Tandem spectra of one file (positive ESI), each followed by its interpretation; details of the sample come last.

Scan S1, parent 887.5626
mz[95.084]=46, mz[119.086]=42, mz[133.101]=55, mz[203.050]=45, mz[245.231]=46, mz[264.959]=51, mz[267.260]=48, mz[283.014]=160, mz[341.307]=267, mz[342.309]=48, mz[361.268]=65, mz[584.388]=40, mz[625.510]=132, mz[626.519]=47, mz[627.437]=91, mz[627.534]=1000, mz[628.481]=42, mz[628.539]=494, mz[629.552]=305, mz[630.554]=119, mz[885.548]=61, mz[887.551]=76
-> Likely the lipid PI 38:4 (C47H83O13P, [M+H]+). Confidence 0.79. Elutes at 504 s.
Annotated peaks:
119.086: C9H11+
133.101: C10H13+
264.959: C3H6O12P+
283.014: C15H8O4P+
627.437: C35H64O7P+
627.534: C41H71O4+
629.552: C41H73O4+

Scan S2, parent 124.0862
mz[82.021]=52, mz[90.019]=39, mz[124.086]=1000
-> Ion formula probably C6H10N3+. This scan alone may not settle the call. Elutes at 505 s.

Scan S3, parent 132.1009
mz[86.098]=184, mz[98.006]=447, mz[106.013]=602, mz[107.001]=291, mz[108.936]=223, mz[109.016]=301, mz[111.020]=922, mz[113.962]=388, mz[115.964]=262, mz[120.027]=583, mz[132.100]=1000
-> Ion formula probably C6H14NO2+. Much of the strong signal is not assigned to this ion. Elutes at 510 s.

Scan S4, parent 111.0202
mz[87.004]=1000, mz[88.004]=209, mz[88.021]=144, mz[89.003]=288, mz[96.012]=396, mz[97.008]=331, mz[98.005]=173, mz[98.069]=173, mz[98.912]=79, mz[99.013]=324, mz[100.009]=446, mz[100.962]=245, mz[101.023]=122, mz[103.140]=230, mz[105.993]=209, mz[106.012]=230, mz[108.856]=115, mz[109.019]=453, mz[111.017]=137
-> Ion formula probably C2H8O3P+. This scan alone may not settle the call. Much of the strong signal is not assigned to this ion. Elutes at 517 s.

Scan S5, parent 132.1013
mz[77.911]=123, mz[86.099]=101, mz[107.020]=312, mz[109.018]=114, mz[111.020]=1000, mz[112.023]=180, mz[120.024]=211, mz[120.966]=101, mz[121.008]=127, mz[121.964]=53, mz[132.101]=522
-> Ion formula probably C6H14NO2+. Much of the strong signal is not assigned to this ion. Elutes at 520 s.

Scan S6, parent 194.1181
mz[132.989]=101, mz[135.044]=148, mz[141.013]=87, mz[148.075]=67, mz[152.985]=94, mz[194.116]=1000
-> Likely formula C11H15NO2 ([M+H]+, ion C11H16NO2+). Elutes at 522 s.

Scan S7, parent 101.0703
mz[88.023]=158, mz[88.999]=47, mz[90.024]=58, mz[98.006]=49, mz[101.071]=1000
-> Ion formula probably C4H9N2O+. This scan alone may not settle the call. Elutes at 525 s.

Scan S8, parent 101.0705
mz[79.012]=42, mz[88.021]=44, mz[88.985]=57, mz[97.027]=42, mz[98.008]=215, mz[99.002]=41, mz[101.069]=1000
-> Composition C4H9N2O+; not identified further. This scan alone may not settle the call. Elutes at 525 s.

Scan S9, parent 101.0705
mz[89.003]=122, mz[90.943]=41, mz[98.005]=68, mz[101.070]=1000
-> Ion formula probably C4H9N2O+. This scan alone may not settle the call. Elutes at 528 s.

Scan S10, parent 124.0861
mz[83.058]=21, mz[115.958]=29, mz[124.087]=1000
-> Composition C6H10N3+; not identified further. This scan alone may not settle the call. Elutes at 531 s.

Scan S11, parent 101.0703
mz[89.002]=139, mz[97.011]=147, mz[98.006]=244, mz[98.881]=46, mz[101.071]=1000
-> Ion formula probably C4H9N2O+. This scan alone may not settle the call. Elutes at 532 s.

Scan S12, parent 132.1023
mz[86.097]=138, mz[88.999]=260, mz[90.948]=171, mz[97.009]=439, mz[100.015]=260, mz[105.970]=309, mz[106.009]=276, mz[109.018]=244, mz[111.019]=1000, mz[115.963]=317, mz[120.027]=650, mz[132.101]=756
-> Composition C6H14NO2+; not identified further. This scan alone may not settle the call. Much of the strong signal is not assigned to this ion. Elutes at 537 s.

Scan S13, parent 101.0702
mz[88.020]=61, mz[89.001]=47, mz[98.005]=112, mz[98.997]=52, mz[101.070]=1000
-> Ion formula probably C4H9N2O+. This scan alone may not settle the call. Elutes at 538 s.

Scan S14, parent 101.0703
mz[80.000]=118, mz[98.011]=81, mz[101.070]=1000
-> Ion formula probably C4H9N2O+. This scan alone may not settle the call. Elutes at 540 s.

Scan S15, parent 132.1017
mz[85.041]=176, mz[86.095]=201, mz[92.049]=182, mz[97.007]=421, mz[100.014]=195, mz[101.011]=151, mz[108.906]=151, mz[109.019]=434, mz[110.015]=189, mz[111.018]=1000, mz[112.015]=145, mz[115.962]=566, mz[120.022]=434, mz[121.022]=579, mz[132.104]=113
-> Composition C6H14NO2+; not identified further. Much of the strong signal is not assigned to this ion. Elutes at 541 s.

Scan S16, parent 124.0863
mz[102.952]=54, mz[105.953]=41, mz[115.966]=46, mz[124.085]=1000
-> Ion formula probably C6H10N3+. This scan alone may not settle the call. Elutes at 542 s.

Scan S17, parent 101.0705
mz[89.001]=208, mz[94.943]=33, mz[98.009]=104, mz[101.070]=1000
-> Ion formula probably C4H9N2O+. This scan alone may not settle the call. Elutes at 550 s.

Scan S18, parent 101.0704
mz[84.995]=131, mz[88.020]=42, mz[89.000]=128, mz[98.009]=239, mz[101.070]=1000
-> Ion formula probably C4H9N2O+. This scan alone may not settle the call. Elutes at 553 s.

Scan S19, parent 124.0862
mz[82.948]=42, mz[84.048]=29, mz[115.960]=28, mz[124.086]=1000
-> Ion formula probably C6H10N3+. This scan alone may not settle the call. Elutes at 558 s.

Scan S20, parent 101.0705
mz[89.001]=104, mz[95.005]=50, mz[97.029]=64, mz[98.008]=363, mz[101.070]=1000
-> Ion formula probably C4H9N2O+. This scan alone may not settle the call. Elutes at 562 s.

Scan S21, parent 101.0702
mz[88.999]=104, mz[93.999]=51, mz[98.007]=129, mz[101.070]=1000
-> Ion formula probably C4H9N2O+. This scan alone may not settle the call. Elutes at 563 s.

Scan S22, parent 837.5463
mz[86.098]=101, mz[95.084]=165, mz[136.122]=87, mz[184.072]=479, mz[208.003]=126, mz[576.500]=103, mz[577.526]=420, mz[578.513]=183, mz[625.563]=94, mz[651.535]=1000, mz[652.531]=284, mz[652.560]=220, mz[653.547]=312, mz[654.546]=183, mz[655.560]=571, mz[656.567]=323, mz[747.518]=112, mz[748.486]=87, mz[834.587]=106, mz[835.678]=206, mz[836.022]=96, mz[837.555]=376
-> Likely the lipid PS 40:6 (C46H78NO10P, [M+H]+). The selected precursor is its M+1 isotope peak. Confidence 0.73. Elutes at 566 s.

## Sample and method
Mass spectrometer: maXis
Sample metadata: run type: pooled QC
Study: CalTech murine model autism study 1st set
